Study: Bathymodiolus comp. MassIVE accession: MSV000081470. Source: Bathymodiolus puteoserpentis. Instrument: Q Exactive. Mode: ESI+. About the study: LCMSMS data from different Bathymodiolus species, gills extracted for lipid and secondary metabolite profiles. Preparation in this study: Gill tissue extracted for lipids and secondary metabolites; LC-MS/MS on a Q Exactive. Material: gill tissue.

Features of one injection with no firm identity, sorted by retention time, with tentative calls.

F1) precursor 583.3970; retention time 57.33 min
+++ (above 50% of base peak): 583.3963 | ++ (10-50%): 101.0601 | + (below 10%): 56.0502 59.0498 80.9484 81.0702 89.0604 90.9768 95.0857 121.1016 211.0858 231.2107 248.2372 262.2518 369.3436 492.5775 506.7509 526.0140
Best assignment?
Small ions: 121.1016 C9H13+, 101.0601 C5H9O2+, 95.0857 C7H11+, 89.0604 C4H9O2+, 81.0702 C6H9+, 59.0498 C3H7O+, 56.0502 C3H6N+.

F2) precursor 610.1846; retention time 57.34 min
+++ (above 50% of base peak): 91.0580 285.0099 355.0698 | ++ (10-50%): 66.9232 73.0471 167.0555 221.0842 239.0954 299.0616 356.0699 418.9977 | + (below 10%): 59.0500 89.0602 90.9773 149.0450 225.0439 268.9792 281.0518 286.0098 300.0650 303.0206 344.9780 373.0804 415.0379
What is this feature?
Reads as siloxane background ion. (p = 0.95)

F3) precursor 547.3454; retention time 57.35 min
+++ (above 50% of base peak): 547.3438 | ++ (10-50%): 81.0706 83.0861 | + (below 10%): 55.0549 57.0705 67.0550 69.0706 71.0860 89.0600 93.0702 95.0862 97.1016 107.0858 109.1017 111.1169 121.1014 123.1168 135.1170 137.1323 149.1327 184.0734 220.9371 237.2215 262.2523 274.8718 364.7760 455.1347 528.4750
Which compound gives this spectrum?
Ranked ion formulas (unconfirmed): C32H51O5S+ 0.35; C26H52NaO10+ 0.19. Small ions: 149.1327 C11H17+, 137.1323 C10H17+, 135.1170 C10H15+, 123.1168 C9H15+, 121.1014 C9H13+, 111.1169 C8H15+, 109.1017 C8H13+, 107.0858 C8H11+, 97.1016 C7H13+, 95.0862 C7H11+, 93.0702 C7H9+, 89.0600 C4H9O2+, 83.0861 C6H11+, 81.0706 C6H9+, 71.0860 C5H11+, 69.0706 C5H9+, 67.0550 C5H7+, 57.0705 C4H9+, 55.0549 C4H7+. Commonly read as 89.0600 (polyethylene glycol unit), though other structures fit.
